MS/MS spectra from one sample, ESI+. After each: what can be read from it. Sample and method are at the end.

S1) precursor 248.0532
(84.960 8)
(85.029 19) <C4H5O2+ (C6H6NNaO3 lost)>
(91.055 7) <C7H7+ (C3H4NNaO5 lost)>
(97.029 12) <C5H5O2+ (C5H6NNaO3 lost)>
(106.087 15)
(112.113 17)
(119.050 20)
(124.087 59)
(127.040 14) <C7H6NNa+•>
(129.140 7)
(147.044 83) <C9H7O2+ (CH4NNaO3 lost)>
(160.037 32) <C7H7NNaO2+ (C3H4O3 lost)>
(204.104 7)
(248.053 100) <C10H11NNaO5+ precursor>
What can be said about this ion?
Likely formula C10H11NO5 ([M+Na]+, ion C10H11NNaO5+). This ion alone may not settle the call. Retention 112 s.

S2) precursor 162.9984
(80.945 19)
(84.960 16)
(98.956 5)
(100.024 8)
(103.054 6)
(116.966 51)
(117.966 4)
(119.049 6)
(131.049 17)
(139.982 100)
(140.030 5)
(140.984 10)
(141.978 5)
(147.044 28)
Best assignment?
Reads as inorganic or metal-containing ion. Retention 113 s.

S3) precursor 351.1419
(85.029 6) <C4H5O2+>
(85.065 30) <C5H9O+>
(97.029 1)
(103.076 3) <C5H11O2+>
(109.102 5) <C8H13+>
(113.061 2)
(129.091 6) <C7H13O2+>
(141.020 8)
(155.107 15) <C9H15O2+ (C7H9NaO5 lost)>
(159.102 62) <C8H15O3+ (C8H9NaO4 lost)>
(173.117 18) <C9H17O3+ (C7H7NaO4 lost)>
(177.112 11) <C8H17O4+ (C8H7NaO3 lost)>
(191.068 8) <C9H12NaO3+ (C7H12O4 lost)>
(351.142 100) <C16H24NaO7+ precursor>
Identity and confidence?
Ion formula probably C16H24NaO7+. Retention 116 s.

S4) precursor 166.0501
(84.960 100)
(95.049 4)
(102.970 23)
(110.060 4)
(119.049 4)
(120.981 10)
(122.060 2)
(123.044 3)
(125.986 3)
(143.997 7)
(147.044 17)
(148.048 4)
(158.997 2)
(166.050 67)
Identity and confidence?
The ion is C8H8NO3+. Possibly formed in the source. Much of the strong signal is not assigned to this ion. Retention 114 s.

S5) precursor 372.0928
(85.065 4) <C5H9O+>
(119.049 6) <C8H7O+>
(145.028 5) <C9H5O2+>
(147.044 100) <C9H7O2+>
(148.047 12)
(159.102 8)
(160.105 6)
(166.050 7) <C8H8NO3+>
(177.055 32) <C10H9O3+ (C5H9NO7 lost)>
(177.112 3)
(178.115 3)
(194.045 7) <C9H8NO4+ (C6H10O6 lost)>
(195.065 12) <C10H11O4+ (C5H7NO6 lost)>
(211.094 3)
What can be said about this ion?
Ion formula probably C15H18NO10+. Retention 115 s.

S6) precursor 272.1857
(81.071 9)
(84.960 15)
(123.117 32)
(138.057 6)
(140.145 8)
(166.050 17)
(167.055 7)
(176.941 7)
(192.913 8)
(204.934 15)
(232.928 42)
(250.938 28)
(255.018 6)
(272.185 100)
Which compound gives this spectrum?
Ion formula probably C14H26NO4+. Retention 111 s.

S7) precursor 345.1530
(85.029 30) <C4H5O2+>
(86.097 9)
(89.060 27) <C4H9O2+>
(97.029 8) <C5H5O2+>
(121.065 32) <C8H9O+>
(127.040 11)
(133.086 16) <C6H13O3+>
(145.051 11)
(147.046 9)
(183.099 100) <C8H16NaO3+ (C6H10O5 lost)>
(184.103 13)
(185.042 26) <C6H10NaO5+ (C8H16O3 lost)>
(187.111 11)
(345.152 97) <C14H26NaO8+ precursor>
Which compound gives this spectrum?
Likely formula C14H26O8 ([M+Na]+, ion C14H26NaO8+). Retention 111 s.

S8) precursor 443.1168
(128.045 10)
(157.047 11) <C5H10NaO4+>
(161.021 38) <C7H6NaO3+>
(169.047 11) <C6H10NaO4+>
(185.042 20) <C6H10NaO5+>
(186.050 31)
(193.047 34) <C8H10NaO4+>
(201.037 25) <C6H10NaO6+>
(274.066 18)
(324.082 11) <C13H17NaO8+•>
(355.099 10) <C14H20NaO9+ (C3H4O3 lost)>
(412.097 26) <C16H21NaO11+•>
(413.105 10) <C16H22NaO11+ (CH2O lost)>
(443.116 100) <C17H24NaO12+ precursor>
Annotation?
Likely formula C17H24O12 ([M+Na]+, ion C17H24NaO12+). Retention 113 s.

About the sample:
Sample origin: Zea mays with Bacillus subtilis
Instrument: Q-Exactive
Preparation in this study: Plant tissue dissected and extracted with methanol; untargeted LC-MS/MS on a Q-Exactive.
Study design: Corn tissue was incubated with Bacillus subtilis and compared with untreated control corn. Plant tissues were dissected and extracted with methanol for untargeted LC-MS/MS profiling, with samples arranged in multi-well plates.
Material: corn plant tissue
Treatment: Bacillus subtilis inoculation
Extract: methanol
Study: Corn-Bacillus Interaction V
